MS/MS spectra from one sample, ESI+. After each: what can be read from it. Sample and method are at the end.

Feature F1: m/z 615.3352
70.0645=12 "C4H8N+"; 116.0678=8; 120.0797=6 "C8H10N+"; 129.1017=7 "C6H13N2O+"; 136.0747=21 "C8H10NO+"; 137.0801=7; 143.0799=11; 144.0832=6; 157.0955=16; 157.1327=13 "C8H17N2O+"; 167.0813=15 "C8H11N2O2+"; 173.0910=9 "C7H13N2O3+"; 185.0932=36; 189.0850=15; 212.1052=9; 217.0822=24; 229.1193=25 "C11H13N6+"; 247.1290=8; 295.1648=6; 296.1224=22 "C13H18N3O5+"; 300.1331=11 "C16H18N3O3+"; 314.1334=50 "C13H20N3O6+"; 316.1526=10 "C18H22NO4+"; 334.1595=23; 413.1996=17; 431.2127=100 "C18H31N4O8+"; 432.2143=20; 613.1741=7
Annotation?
C27H47N6O10+; most likely C27H46N6O10 as [M+H]+. No structure assigned. Likely class: Polypeptides. Estimated probability 0.88. RT 185 s.

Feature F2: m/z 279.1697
86.0957=21 "C5H12N+"; 103.0540=11 "C8H7+"; 120.0802=100 "C8H10N+"; 121.0830=11; 166.0854=6 "C9H12NO2+"
Which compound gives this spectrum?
Tentatively H-Phe-Leu-OH, CC(C)CC(NC(=O)C(N)Cc1ccccc1)C(=O)O or a related isomer (C15H22N2O3, [M+H]+). Likely class: Carboxylic acids and derivatives. Estimated probability 0.55. RT 193 s.

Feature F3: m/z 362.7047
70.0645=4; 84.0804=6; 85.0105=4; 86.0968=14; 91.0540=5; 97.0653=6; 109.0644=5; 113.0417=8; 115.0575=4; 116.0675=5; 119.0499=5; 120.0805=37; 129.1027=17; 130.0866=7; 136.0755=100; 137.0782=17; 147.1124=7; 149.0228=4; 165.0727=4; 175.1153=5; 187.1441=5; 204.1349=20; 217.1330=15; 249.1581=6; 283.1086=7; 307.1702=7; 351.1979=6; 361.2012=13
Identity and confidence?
Low-mass fragments fit 147.1124 C6H15N2O2+, 136.0755 C8H10NO+, 130.0866 C6H12NO2+, 120.0805 C8H10N+, 91.0540 C7H7+, 86.0968 C5H12N+, 84.0804 C5H10N+. Commonly read as 136.0755 (tyrosine immonium), 120.0805 (phenylalanine immonium), though other structures fit. RT 200 s.

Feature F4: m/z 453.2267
72.0800=11 "C4H10N+"; 85.0276=38 "C4H5O2+"; 86.0957=9 "C5H12N+"; 116.0697=6 "C5H10NO2+"; 120.0809=15 "C8H10N+"; 121.1000=15 "C9H13+"; 126.0212=61 "C2H8NO3S+"; 129.0998=11; 139.1101=25; 144.1013=11 "C7H14NO2+"; 159.1109=20; 166.0868=7; 167.0882=6 "C10H15S+"; 185.1169=34 "C10H17O3+"; 185.1644=7 "C10H21N2O+"; 186.1182=7; 203.1270=21 "C10H19O4+"; 222.1107=9 "C12H16NO3+"; 241.1425=11 "C13H21O4+"; 255.1422=6 "C10H23O7+"; 269.1371=8 "C14H21O5+"; 274.1093=25 "C12H20NO4S+"; 275.1127=6; 292.1161=9; 327.2278=14 "C17H31N2O4+"; 328.2113=100 "C17H30NO5+"; 329.2130=24; 453.2231=57 "C19H37N2O8S+ precursor"
What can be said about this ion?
C19H37N2O8S+; most likely C19H36N2O8S as [M+H]+. No structure assigned. Estimated probability 0.87. RT 191 s.
Ranked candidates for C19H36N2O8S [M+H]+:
  C[N+](C)(C)CC(CC(=O)[O-])OC(=O)CCCCCCCCC(=O)NCCS(=O)(=O)O (in silico): 0.21
  something else: 0.79

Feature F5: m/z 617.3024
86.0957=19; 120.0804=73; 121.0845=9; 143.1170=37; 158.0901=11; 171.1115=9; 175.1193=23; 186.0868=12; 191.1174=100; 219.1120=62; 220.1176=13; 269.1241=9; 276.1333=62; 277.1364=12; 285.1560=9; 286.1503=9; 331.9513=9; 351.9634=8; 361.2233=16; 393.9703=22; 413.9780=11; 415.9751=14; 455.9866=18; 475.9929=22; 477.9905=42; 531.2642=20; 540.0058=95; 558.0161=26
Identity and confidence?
Low-mass fragments fit 120.0804 C8H10N+, 86.0957 C5H12N+. Commonly read as 120.0804 (phenylalanine immonium), 86.0957 (leucine or isoleucine immonium), though other structures fit. RT 179 s.

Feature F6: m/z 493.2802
70.0639=4; 86.0954=6 "C5H12N+"; 110.0719=4; 112.1134=5; 119.0475=8; 120.0568=7; 120.0809=13 "C8H10N+"; 129.1029=7; 129.1396=4; 130.0854=5 "C6H12NO2+"; 155.1172=24 "C8H15N2O+"; 169.1319=8; 212.1735=5; 214.1933=8; 229.2025=22 "C11H25N4O+"; 251.0703=24 "C16H11O3+"; 252.0735=7; 253.0848=5 "C16H13O3+"; 265.0851=88 "C17H13O3+"; 266.0882=14; 279.1335=4 "C14H19N2O4+"; 322.1444=8 "C20H20NO3+"; 419.1997=4; 450.2339=7; 464.2521=15 "C27H34N3O4+"; 465.2610=6; 476.2590=6; 493.2792=100 "C28H37N4O4+ precursor"
Which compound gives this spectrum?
Tentatively O=C1CC2NCCCNCCCCN(CCCN1)C(=O)C1c3c(cccc32)OC1c1ccc(O)cc1 or a related isomer (C28H36N4O4, [M+H]+). Estimated probability 0.51. RT 192 s.
Ranked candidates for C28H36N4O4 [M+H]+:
  O=C1C2c3cc(ccc3OC2c2ccc(O)cc2)C2CC(O)=NCCCN1CCCCNCCCN2: 0.27
  O=C1CC2NCCCNCCCCN(CCCN1)C(=O)C=Cc1ccc(O)c(c1)Oc1ccc2cc1: 0.15
  O=C1CC2NCCCNCCCCN(CCCN1)C(=O)C1c3c(cccc32)OC1c1ccc(O)cc1: 0.14
  something else: 0.44

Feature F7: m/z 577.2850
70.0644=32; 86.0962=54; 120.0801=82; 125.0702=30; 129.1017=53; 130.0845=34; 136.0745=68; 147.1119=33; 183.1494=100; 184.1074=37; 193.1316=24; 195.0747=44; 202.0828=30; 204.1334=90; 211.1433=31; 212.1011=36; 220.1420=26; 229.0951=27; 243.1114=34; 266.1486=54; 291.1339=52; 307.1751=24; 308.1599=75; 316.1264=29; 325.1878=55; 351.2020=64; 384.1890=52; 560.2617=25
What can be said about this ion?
Low-mass fragments fit 147.1119 C6H15N2O2+, 129.1017 C6H13N2O+, 120.0801 C8H10N+, 86.0962 C5H12N+, 70.0644 C4H8N+. Commonly read as 120.0801 (phenylalanine immonium), 70.0644 (proline immonium), though other structures fit. RT 185 s.

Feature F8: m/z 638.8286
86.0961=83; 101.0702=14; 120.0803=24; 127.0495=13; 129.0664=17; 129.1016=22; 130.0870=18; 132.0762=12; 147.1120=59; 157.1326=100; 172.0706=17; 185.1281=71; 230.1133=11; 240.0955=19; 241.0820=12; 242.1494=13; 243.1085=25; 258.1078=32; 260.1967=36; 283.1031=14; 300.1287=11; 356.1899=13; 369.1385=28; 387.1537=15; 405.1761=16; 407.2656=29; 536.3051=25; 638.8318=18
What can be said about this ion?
Low-mass fragments fit 172.0706 C6H10N3O3+, 147.1120 C6H15N2O2+, 127.0495 C5H7N2O2+, 120.0803 C8H10N+, 101.0702 C4H9N2O+, 86.0961 C5H12N+. Commonly read as 120.0803 (phenylalanine immonium), 86.0961 (leucine or isoleucine immonium), though other structures fit. RT 192 s.

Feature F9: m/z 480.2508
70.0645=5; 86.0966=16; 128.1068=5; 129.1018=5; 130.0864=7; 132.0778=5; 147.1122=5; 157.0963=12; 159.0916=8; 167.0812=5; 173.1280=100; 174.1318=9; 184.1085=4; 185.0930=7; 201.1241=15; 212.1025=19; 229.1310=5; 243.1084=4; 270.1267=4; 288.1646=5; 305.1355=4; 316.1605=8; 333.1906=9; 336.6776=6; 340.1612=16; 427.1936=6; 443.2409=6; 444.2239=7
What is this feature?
Low-mass fragments fit 173.1280 C8H17N2O2+, 167.0812 C8H11N2O2+, 159.0916 C10H11N2+, 147.1122 C6H15N2O2+, 130.0864 C6H12NO2+, 86.0966 C5H12N+. Commonly read as 86.0966 (leucine or isoleucine immonium), though other structures fit. RT 182 s.

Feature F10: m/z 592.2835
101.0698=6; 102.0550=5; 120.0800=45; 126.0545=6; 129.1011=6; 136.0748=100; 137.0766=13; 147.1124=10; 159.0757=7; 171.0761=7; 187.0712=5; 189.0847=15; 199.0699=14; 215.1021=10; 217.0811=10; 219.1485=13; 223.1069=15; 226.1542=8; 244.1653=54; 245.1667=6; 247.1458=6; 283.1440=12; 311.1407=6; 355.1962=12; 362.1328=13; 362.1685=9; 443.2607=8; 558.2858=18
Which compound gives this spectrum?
Low-mass fragments fit 171.0761 C7H11N2O3+, 159.0757 C6H11N2O3+, 147.1124 C6H15N2O2+, 126.0545 C6H8NO2+, 120.0800 C8H10N+, 102.0550 C4H8NO2+. Commonly read as 120.0800 (phenylalanine immonium), though other structures fit. RT 190 s.

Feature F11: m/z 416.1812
70.0642=4 "C4H8N+"; 86.0602=3; 86.0963=9 "C5H12N+"; 110.0716=4 "C5H8N3+"; 120.0791=5; 121.0853=4 "C5H13O3+"; 129.1015=5 "C6H13N2O+"; 130.0633=4; 136.0755=30 "C8H10NO+"; 137.0557=4 "C3H9N2O4+"; 147.1120=4; 156.0772=6 "C6H10N3O2+"; 159.1107=4; 169.0959=4 "C8H13N2O2+"; 178.0841=8; 183.1496=4 "C10H19N2O+"; 187.1436=4 "C9H19N2O2+"; 223.1067=24 "C11H15N2O3+"; 226.1198=3; 227.0684=5; 227.1723=4; 229.1561=3; 255.0648=100 "C15H11O4+"; 256.0664=10; 414.2235=3
Identity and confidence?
Tentatively Ser-Tyr-Phe, NC(CO)C(=O)NC(Cc1ccc(O)cc1)C(=O)NC(Cc1ccccc1)C(=O)O or a related isomer (C21H25N3O6, [M+H]+). Estimated probability 0.52. RT 192 s.
Ranked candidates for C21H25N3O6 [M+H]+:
  Ser-Tyr-Phe, NC(CO)C(=O)NC(Cc1ccc(O)cc1)C(=O)NC(Cc1ccccc1)C(=O)O: 0.49
  something else: 0.51

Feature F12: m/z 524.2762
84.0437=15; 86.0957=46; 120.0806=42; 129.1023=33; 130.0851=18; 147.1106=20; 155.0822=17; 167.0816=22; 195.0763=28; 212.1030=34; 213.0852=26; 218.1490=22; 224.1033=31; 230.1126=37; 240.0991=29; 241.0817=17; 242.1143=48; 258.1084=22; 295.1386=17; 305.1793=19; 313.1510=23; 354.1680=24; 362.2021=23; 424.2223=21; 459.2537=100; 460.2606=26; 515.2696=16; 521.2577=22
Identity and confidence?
Mass differences fit CH2O2 + H2O to 460.2606. Low-mass fragments fit 129.1023 C6H13N2O+, 120.0806 C8H10N+, 86.0957 C5H12N+, 84.0437 C4H6NO+. Commonly read as 120.0806 (phenylalanine immonium), 86.0957 (leucine or isoleucine immonium), 84.0437 (glutamate or glutamine fragment), though other structures fit. RT 195 s.

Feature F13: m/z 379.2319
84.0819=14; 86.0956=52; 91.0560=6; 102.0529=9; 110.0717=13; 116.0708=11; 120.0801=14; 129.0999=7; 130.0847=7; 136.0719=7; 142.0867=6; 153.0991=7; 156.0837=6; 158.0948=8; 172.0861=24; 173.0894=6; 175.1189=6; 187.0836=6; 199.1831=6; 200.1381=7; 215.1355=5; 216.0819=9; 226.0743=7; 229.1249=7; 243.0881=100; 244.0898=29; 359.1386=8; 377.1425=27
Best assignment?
Low-mass fragments fit 172.0861 C10H10N3+, 120.0801 C8H10N+, 116.0708 C5H10NO2+, 86.0956 C5H12N+. Commonly read as 86.0956 (leucine or isoleucine immonium), though other structures fit. RT 184 s.

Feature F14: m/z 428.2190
72.0796=10 "C4H10N+"; 86.0958=11 "C5H12N+"; 116.0696=8 "C5H10NO2+"; 120.0802=100 "C8H10N+"; 121.0841=7; 129.1015=10 "C6H13N2O+"; 132.1021=4; 136.0745=10 "C8H10NO+"; 147.1129=4; 150.0560=5; 155.1171=4 "C8H15N2O+"; 165.0547=6 "C9H9O3+"; 169.0404=4; 169.0598=4 "C7H9N2O3+"; 169.0959=7 "C8H13N2O2+"; 169.1332=4; 173.1268=4; 182.0781=8; 183.1118=4 "C9H15N2O2+"; 185.1622=4; 186.0869=5 "C7H12N3O3+"; 187.1417=5; 197.0394=6; 201.1204=9; 215.1390=9 "C10H19N2O3+"; 219.1496=24; 223.1532=4 "C10H23O5+"; 329.1468=7
Annotation?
Tentatively Val-Phe-Tyr, CC(C)C(N)C(=O)NC(Cc1ccccc1)C(=O)NC(Cc1ccc(O)cc1)C(=O)O or a related isomer (C23H29N3O5, [M+H]+). Estimated probability 0.52. RT 194 s.
Ranked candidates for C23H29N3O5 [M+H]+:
  Val-Phe-Tyr, CC(C)C(N)C(=O)NC(Cc1ccccc1)C(=O)NC(Cc1ccc(O)cc1)C(=O)O: 0.52
  Phe-Val-Tyr, CC(C)C(NC(=O)C(N)Cc1ccccc1)C(=O)NC(Cc1ccc(O)cc1)C(=O)O: 0.15
  something else: 0.33

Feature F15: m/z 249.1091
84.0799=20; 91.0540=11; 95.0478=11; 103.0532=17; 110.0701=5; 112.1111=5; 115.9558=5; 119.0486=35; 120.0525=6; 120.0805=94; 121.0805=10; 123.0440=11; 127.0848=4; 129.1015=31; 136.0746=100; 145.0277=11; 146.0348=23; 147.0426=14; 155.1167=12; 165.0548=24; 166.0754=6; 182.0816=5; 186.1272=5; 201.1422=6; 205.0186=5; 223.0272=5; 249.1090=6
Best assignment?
Low-mass fragments fit 123.0440 C7H7O2+, 120.0805 C8H10N+, 112.1111 C7H14N+, 91.0540 C7H7+, 84.0799 C5H10N+. Commonly read as 120.0805 (phenylalanine immonium), 84.0799 (lysine or pipecolate immonium), though other structures fit. RT 189 s.

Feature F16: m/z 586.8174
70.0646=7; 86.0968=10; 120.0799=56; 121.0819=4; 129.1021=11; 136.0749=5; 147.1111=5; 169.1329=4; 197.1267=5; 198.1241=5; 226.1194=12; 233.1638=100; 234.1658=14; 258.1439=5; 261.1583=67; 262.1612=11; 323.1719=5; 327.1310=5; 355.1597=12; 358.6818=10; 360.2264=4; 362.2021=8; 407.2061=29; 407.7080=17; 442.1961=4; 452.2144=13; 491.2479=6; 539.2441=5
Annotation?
Low-mass fragments fit 129.1021 C6H13N2O+, 120.0799 C8H10N+, 86.0968 C5H12N+, 70.0646 C4H8N+. Commonly read as 120.0799 (phenylalanine immonium), though other structures fit. RT 189 s.

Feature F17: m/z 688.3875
86.0963=27 "C5H12N+"; 120.0802=28 "C8H10N+"; 131.1171=22 "C6H15N2O+"; 132.1004=12; 136.0758=13 "C8H10NO+"; 175.0868=27 "C10H11N2O+"; 217.0894=12; 219.1322=17; 225.1216=18; 242.1510=81; 243.1520=11; 257.1240=11 "C10H17N4O4+"; 258.1071=17 "C10H16N3O5+"; 264.1006=12 "C17H14NO2+"; 283.1438=28 "C17H19N2O2+"; 292.0977=16; 298.1396=25; 309.1231=100 "C18H17N2O3+"; 310.1271=16; 316.1546=11; 327.1315=13; 371.1929=28; 440.2129=23; 458.2244=20; 529.2957=12 "C23H41N6O8+"; 539.2807=18; 557.2919=21; 688.3935=16 "C30H54N7O11+ precursor"
Which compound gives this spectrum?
Ion formula probably C30H54N7O11+. Estimated probability 0.53. RT 198 s.

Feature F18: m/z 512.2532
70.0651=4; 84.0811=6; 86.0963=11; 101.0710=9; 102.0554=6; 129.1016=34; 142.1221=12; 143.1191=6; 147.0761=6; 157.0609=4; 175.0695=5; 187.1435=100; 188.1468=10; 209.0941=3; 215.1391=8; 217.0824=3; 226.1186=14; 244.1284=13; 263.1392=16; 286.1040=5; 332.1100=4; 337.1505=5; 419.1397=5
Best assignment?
Low-mass fragments fit 147.0761 C5H11N2O3+, 102.0554 C4H8NO2+, 101.0710 C4H9N2O+, 86.0963 C5H12N+, 84.0811 C5H10N+. RT 183 s.

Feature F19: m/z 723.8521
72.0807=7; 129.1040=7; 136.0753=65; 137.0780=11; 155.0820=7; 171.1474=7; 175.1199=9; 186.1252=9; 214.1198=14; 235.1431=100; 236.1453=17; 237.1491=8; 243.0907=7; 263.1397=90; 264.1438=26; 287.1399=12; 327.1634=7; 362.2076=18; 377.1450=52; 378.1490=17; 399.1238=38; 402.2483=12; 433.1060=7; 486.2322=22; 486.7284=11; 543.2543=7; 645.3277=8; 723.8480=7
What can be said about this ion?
Low-mass fragments fit 136.0753 C8H10NO+, 72.0807 C4H10N+. Commonly read as 136.0753 (tyrosine immonium), though other structures fit. RT 181 s.

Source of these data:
Source: Acinonyx jubatus
Acquired on: maXis
Sample: health: healthy; method: C18 positive ESI maXis; treatment: original diet (Special Beef); material: feces
Study: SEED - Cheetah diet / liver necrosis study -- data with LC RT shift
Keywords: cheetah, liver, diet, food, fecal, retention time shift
